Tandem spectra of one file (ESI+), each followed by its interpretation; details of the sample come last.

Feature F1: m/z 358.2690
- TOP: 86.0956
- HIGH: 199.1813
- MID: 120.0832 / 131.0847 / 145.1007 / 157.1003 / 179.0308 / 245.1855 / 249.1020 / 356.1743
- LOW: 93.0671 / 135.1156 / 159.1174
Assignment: C18H36N3O4+; most likely C18H35N3O4 as [M+H]+. No structure assigned. Observed at 4.3 min.
Ranked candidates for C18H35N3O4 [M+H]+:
Leu-leu-leu, CC(C)CC(N)C(=O)NC(CC(C)C)C(=O)NC(CC(C)C)C(=O)O: 0.15
Ile-Ile-Ile, CCC(C)C(N)C(=O)NC(C(=O)NC(C(=O)O)C(C)CC)C(C)CC: 0.04
not listed: 0.81
Peak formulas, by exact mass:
245.1855 C12H25N2O3+
199.1813 C11H23N2O+
159.1174 C12H15+
157.1003 C12H13+
145.1007 C11H13+
135.1156 C10H15+
131.0847 C10H11+
93.0671 C2H9N2O2+
86.0956 C5H12N+

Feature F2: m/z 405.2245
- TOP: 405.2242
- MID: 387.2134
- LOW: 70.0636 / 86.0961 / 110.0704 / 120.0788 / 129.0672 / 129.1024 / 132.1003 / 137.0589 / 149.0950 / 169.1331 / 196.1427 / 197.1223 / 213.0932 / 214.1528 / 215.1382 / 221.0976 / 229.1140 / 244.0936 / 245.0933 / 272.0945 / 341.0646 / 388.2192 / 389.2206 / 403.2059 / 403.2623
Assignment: Losses from the precursor: H2O to 387.2134. Small ions: 86.0961 C5H12N+. Commonly read as 86.0961 (leucine or isoleucine immonium), though other structures fit. Observed at 4.2 min.

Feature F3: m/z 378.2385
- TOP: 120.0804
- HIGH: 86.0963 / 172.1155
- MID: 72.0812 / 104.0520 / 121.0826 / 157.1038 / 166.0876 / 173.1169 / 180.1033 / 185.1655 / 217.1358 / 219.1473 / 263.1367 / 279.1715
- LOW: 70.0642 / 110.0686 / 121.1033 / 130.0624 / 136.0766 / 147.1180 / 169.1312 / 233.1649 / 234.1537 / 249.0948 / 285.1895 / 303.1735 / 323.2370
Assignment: [M+H]+ of C20H31N3O4; a weak lead is Phe-Leu-Val, CC(C)CC(NC(=O)C(N)Cc1ccccc1)C(=O)NC(C(=O)O)C(C)C or something close to it. Observed at 4.3 min.
Peak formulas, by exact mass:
279.1715 C15H23N2O3+
263.1367 C14H19N2O3+
219.1473 C13H19N2O+
185.1655 C10H21N2O+
180.1033 C10H14NO2+
166.0876 C9H12NO2+
120.0804 C8H10N+
86.0963 C5H12N+
72.0812 C4H10N+
70.0642 C4H8N+

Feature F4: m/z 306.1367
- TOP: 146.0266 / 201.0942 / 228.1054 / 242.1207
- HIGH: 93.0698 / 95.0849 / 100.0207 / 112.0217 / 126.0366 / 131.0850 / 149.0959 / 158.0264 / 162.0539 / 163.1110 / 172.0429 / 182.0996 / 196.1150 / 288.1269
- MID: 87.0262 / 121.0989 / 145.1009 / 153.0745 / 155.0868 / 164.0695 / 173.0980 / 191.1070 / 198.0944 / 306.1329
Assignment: Losses from the precursor: H2O to 288.1269, CH2O2 + H2O to 242.1207. Candidate ion formulas, none certain: C13H24NO5S+ 0.71. Top candidate: [M+H]+ of C13H23NO5S. Assuming C13H24NO5S+: main product ions: 288.1269 C13H22NO4S+, 242.1207 C12H20NO2S+, 228.1054 C11H18NO2S+, 201.0942 C10H17O2S+, 198.0944 C10H16NOS+, 191.1070 C12H15O2+, 173.0980 C9H17OS+, 172.0429 C7H10NO2S+, 164.0695 C9H10NO2+, 163.1110 C11H15O+, 162.0539 C9H8NO2+, 158.0264 C6H8NO2S+, 149.0959 C10H13O+, 146.0266 C5H8NO2S+, 145.1009 C11H13+, 131.0850 C10H11+, 126.0366 C6H8NS+, 121.0989 C9H13+, 112.0217 C5H6NS+, 100.0207 C4H6NS+, 95.0849 C7H11+, 93.0698 C7H9+, 87.0262 C4H7S+. Observed at 4.3 min.

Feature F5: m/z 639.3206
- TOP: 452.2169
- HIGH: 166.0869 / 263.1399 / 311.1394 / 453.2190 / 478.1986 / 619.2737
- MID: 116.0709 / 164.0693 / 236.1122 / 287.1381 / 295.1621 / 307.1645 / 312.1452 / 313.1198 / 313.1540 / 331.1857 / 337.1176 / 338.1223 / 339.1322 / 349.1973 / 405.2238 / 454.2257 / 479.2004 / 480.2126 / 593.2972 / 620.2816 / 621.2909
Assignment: C30H47N4O11+; most likely C30H46N4O11 as [M+H]+. No structure assigned. This scan alone may not settle the call. Observed at 4.3 min.
Ranked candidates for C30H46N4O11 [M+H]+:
CC(C)CC(NC(=O)C(NCC(=O)C(O)C(O)C(O)CO)C(C)O)C(=O)NC(Cc1ccccc1)C(=O)N1CCCC1C(=O)O (in silico): 0.07
CCC(C)C(NC(=O)C(NCC(=O)C(O)C(O)C(O)CO)C(C)O)C(=O)NC(Cc1ccccc1)C(=O)N1CCCC1C(=O)O (in silico): 0.06
not listed: 0.87
Peak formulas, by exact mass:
478.1986 C19H32N3O11+
454.2257 C19H36NO11+
307.1645 C16H23N2O4+
287.1381 C16H19N2O3+
236.1122 C9H18NO6+
166.0869 C9H12NO2+
164.0693 C9H10NO2+
116.0709 C5H10NO2+

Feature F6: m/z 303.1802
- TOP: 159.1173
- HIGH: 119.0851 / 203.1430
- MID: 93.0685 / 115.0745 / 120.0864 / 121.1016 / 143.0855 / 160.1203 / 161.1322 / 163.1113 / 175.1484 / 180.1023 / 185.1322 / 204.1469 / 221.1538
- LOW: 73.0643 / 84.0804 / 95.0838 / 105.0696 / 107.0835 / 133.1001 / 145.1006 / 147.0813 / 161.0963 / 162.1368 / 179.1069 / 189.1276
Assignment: Ion formula probably C15H27O6+. Observed at 4.2 min.
Peak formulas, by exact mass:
221.1538 C14H21O2+
203.1430 C14H19O+
185.1322 C14H17+
175.1484 C13H19+
163.1113 C11H15O+
161.1322 C12H17+
161.0963 C11H13O+
159.1173 C12H15+
143.0855 C11H11+
121.1016 C9H13+
119.0851 C9H11+
115.0745 C6H11O2+
107.0835 C8H11+
95.0838 C7H11+
93.0685 C7H9+
73.0643 C4H9O+

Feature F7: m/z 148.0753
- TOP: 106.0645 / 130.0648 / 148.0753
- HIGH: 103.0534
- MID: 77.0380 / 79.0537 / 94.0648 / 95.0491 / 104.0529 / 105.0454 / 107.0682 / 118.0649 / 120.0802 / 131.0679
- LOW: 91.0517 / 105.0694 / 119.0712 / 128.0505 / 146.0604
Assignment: [M+H]+ of C9H9NO, probably O=C1CCc2ccccc2N1. Class: Quinolines and derivatives. Observed at 4.3 min.
Ranked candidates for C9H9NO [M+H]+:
O=C1CCc2ccccc2N1: 0.82
not listed: 0.18
Peak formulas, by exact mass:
148.0753 precursor
130.0648 C9H8N+
120.0802 C8H10N+
118.0649 C8H8N+
106.0645 C7H8N+
103.0534 C8H7+
95.0491 C6H7O+
94.0648 C6H8N+
79.0537 C6H7+
77.0380 C6H5+ phenyl

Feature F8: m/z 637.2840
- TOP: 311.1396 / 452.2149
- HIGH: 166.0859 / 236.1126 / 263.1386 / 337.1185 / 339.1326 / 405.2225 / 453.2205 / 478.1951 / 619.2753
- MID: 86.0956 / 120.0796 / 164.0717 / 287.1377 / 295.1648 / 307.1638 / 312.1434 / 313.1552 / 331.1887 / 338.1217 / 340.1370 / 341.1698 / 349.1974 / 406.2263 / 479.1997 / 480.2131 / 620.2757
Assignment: C33H41N4O9+; most likely C33H40N4O9 as [M+H]+. No structure assigned. Observed at 4.3 min.
Ranked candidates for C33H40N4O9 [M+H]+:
CC1=C(CCC(=O)O)C(=Cc2[nH]c(CC3NC(=O)C(C(O)CO)=C3C)c(C)c2CCC(=O)O)N=C1C=C1NC(=O)C(C)=C1CCO (in silico): 0.06
Cc1c(C=O)[nH]c(Cc2[nH]c3c(c2C)C(=O)C(C(=O)O)C3c2[nH]c(CC3NC(=O)C(CO)C3C)c(C)c2CCC(=O)O)c1CCO (in silico): 0.04
not listed: 0.90
Peak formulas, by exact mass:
619.2753 C33H39N4O8+
452.2149 C25H30N3O5+
287.1377 C16H19N2O3+
263.1386 C14H19N2O3+
236.1126 C9H18NO6+
166.0859 C9H12NO2+
164.0717 C9H10NO2+
120.0796 C8H10N+
86.0956 C5H12N+

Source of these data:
Source: Rattus norvegicus
MS platform: impact
Method: C18 reversed-phase UHPLC, positive mode, Bruker maXis Impact
Material: cecal content
Repository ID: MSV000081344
